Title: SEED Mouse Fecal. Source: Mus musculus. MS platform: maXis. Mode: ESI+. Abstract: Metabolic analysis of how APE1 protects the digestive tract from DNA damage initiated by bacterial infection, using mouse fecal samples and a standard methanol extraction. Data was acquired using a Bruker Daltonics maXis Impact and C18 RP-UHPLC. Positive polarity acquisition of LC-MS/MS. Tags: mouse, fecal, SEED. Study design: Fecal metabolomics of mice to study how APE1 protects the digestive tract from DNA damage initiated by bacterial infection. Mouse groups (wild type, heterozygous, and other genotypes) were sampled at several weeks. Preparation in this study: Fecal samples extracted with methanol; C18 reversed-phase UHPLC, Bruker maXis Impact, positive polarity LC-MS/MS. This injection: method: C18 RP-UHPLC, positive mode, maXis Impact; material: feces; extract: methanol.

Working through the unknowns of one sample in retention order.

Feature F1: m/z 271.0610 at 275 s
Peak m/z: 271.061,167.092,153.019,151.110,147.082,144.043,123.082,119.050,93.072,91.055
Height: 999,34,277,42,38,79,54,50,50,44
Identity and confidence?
Ion formula C15H11O5+; adduct and structure open.

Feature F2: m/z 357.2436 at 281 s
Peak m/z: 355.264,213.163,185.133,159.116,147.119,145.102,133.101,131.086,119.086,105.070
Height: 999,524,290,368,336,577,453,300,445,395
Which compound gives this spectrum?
Ion formula C23H33O3+; adduct and structure open.
Candidates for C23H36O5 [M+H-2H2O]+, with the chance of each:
CC(CC(=O)O)C1CCC2C3C(O)CC4CC(=O)CCC4(C)C3CC(O)C12C, p=37%
CC(CCC(=O)O)C1CCC2C3C(O)CC4CC(O)CCC4(C)C3CC3OC312, p=18%
CC12CCC(O)CC1CC(O)C1C2CC(O)C23CC(CCC(=O)O)C2CCC13, p=6%
CC12CCC(O)CC1CC(O)C1C2CC(=O)C2(C)C(CCCC(=O)O)CCC12, p=3%
other, p=36%
Annotated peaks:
m/z 213.163 C16H21+
m/z 185.133 C14H17+
m/z 159.116 C12H15+
m/z 145.102 C11H13+
m/z 133.101 C10H13+
m/z 131.086 C10H11+
m/z 119.086 C9H11+
m/z 105.070 C8H9+

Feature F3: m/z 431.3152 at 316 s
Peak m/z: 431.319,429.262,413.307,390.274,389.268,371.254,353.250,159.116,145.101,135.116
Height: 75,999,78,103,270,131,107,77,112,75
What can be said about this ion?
Ion formula probably C27H43O4+.

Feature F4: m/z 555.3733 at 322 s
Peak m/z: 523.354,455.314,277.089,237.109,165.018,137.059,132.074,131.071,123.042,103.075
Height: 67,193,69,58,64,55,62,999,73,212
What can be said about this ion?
Ion formula probably C27H55O11+. Another ion of the same compound would help confirm this.
Annotated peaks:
m/z 165.018 C8H5O4+
m/z 137.059 C8H9O2+
m/z 131.071 C6H11O3+
m/z 103.075 C5H11O2+

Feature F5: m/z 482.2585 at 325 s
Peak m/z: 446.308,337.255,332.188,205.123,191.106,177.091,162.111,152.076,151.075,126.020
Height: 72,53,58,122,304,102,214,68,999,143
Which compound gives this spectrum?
Ion C25H40NO6S+, likely [M+H]+ of C25H39NO6S; structure open.
Candidates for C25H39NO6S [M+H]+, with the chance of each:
CC(=CCCC1(C)CCc2cc(O)c(C)c(C)c2O1)CCCC(C)C(=O)NCCS(=O)(=O)O (in silico), p=22%
other, p=78%
Annotated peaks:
m/z 332.188 C16H30NO4S+
m/z 205.123 C13H17O2+
m/z 191.106 C12H15O2+
m/z 177.091 C11H13O2+
m/z 162.111 C7H16NO3+
m/z 151.075 C9H11O2+

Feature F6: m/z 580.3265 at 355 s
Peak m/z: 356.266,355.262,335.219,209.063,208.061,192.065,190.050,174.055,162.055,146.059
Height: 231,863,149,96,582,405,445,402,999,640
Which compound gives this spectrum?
Tentative formulas, best first: C29H51NNaO7S+ (97% of fragment height). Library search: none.

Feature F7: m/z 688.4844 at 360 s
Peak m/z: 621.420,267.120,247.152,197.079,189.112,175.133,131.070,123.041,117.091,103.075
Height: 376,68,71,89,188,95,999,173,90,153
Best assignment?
Ion formula probably C33H70NO13+.
Annotated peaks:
m/z 621.420 C32H61O11+
m/z 247.152 C12H23O5+
m/z 189.112 C9H17O4+
m/z 175.133 C9H19O3+
m/z 131.070 C6H11O3+
m/z 117.091 C6H13O2+
m/z 103.075 C5H11O2+

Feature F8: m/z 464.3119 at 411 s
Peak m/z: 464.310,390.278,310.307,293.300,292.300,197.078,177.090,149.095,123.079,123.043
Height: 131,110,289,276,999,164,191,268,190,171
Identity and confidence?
Ion C23H47NO6P+, likely [M+H]+ of C23H46NO6P; structure open. Likely class: Glycerophospholipids.
Annotated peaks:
m/z 464.310 C23H47NO6P+ (precursor)
m/z 390.278 C20H41NO4P+
m/z 292.300 C20H38N+
m/z 177.090 C11H13O2+
m/z 149.095 C10H13O+
m/z 123.079 C8H11O+

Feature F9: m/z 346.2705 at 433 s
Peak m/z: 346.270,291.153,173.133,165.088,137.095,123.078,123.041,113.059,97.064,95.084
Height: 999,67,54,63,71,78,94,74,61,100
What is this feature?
Likely the lipid NAE 18:2 (C20H37NO2, [M+Na]+). Another ion of the same compound would help confirm this.
Annotated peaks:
m/z 346.270 C20H37NNaO2+ (precursor)
m/z 173.133 C13H17+
m/z 165.088 C8H14NaO2+
m/z 137.095 C9H13O+
m/z 123.078 C6H12NaO+
m/z 123.041 C5H8NaO2+
m/z 113.059 C6H9O2+
m/z 97.064 C6H9O+

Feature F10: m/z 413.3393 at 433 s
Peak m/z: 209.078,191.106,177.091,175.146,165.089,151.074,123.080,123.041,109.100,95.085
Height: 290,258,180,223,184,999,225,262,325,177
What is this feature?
Ion formula C28H45O2+; adduct and structure open. A better scan would help confirm this.
Annotated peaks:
m/z 191.106 C12H15O2+
m/z 177.091 C11H13O2+
m/z 151.074 C9H11O2+
m/z 123.080 C8H11O+
m/z 95.085 C7H11+

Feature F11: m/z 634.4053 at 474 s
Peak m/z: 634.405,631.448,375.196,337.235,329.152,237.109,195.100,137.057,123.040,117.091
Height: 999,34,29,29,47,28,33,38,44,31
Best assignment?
Formula: undetermined. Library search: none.

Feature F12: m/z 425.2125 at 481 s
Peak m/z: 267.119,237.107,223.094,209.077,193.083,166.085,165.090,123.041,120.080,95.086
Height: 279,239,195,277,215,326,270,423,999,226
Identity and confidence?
Low-mass fragments fit 95.086 C7H11+. Formula: undetermined. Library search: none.

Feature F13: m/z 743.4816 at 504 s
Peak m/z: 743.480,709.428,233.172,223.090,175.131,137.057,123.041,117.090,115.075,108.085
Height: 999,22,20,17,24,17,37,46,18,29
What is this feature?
Formula: undetermined. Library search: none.

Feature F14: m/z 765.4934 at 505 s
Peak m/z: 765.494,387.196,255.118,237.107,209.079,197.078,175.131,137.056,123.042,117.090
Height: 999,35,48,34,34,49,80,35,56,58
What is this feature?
Formula: undetermined. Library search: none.

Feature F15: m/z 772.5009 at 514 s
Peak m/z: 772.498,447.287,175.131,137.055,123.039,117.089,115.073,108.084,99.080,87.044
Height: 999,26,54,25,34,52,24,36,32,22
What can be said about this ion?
Low-mass fragments fit 87.044 C4H7O2+. Formula: undetermined. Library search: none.

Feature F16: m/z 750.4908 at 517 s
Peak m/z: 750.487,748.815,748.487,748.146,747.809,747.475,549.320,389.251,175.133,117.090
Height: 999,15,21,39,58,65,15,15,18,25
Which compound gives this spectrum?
Formula: undetermined. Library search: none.

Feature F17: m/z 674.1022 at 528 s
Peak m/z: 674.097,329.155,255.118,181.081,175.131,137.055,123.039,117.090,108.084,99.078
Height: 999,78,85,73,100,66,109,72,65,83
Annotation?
Formula: undetermined. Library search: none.

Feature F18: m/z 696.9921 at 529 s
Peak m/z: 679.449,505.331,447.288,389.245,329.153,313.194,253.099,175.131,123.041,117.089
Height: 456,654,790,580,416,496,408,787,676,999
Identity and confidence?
Formula: undetermined. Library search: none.

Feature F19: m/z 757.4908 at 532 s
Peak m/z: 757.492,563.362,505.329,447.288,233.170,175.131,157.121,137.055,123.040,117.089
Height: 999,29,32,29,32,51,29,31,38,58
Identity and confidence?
Formula: undetermined. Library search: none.

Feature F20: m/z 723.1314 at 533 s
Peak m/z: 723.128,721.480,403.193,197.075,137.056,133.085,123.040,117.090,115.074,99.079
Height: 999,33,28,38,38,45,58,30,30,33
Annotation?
Formula: undetermined. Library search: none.

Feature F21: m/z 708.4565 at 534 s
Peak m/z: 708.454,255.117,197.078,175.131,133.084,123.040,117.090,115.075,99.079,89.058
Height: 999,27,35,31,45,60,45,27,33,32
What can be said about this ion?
Low-mass fragments fit 89.058 C4H9O2+. Formula: undetermined. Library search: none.

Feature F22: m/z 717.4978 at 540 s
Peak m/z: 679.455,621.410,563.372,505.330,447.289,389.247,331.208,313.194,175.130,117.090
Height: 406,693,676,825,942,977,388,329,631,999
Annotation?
Formula: undetermined. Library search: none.

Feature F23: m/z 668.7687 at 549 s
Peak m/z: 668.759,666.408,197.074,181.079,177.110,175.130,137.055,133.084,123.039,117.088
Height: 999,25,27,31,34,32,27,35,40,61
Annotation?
Formula: undetermined. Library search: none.

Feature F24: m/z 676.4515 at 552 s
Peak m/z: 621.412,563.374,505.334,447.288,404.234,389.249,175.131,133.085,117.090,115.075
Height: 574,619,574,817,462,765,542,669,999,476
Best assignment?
Formula: undetermined. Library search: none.

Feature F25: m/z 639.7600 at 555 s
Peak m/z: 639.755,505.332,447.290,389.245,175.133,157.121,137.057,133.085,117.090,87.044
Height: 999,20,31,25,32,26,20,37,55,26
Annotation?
Low-mass fragments fit 87.044 C4H7O2+. Formula: undetermined. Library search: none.

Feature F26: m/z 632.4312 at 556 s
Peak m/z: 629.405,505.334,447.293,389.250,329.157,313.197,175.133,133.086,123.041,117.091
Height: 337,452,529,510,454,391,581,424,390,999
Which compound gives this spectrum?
Formula: undetermined. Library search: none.

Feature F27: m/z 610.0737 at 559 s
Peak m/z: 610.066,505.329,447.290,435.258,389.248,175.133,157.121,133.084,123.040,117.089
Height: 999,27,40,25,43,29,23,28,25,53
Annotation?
Formula: undetermined. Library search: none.

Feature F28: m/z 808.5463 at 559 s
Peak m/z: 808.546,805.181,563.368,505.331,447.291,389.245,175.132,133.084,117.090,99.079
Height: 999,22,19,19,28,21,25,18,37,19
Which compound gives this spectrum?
Formula: undetermined. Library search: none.

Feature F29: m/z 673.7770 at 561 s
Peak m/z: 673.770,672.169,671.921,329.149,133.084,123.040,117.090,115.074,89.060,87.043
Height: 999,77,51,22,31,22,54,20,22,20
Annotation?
Low-mass fragments fit 89.060 C4H9O2+, 87.043 C4H7O2+. Formula: undetermined. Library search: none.

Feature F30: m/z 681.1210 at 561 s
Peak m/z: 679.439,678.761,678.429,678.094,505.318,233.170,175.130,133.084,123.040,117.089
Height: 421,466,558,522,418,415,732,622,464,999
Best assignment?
Formula: undetermined. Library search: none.

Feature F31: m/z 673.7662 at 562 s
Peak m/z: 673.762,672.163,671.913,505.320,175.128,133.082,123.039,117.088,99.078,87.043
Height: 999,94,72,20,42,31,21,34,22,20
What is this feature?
Low-mass fragments fit 87.043 C4H7O2+. Formula: undetermined. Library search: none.

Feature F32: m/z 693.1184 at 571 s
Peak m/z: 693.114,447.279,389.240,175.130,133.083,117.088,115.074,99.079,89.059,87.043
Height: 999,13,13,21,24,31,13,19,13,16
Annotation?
Low-mass fragments fit 89.059 C4H9O2+, 87.043 C4H7O2+. Formula: undetermined. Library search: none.

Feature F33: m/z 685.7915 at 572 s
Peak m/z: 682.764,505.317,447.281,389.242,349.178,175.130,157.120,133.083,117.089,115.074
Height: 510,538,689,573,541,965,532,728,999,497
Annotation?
Formula: undetermined. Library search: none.

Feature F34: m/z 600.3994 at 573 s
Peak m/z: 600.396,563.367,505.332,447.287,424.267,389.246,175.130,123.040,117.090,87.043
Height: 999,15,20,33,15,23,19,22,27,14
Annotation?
Low-mass fragments fit 87.043 C4H7O2+. Tentative formulas, best first: C34H54N3O6+ (87% of fragment height). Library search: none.
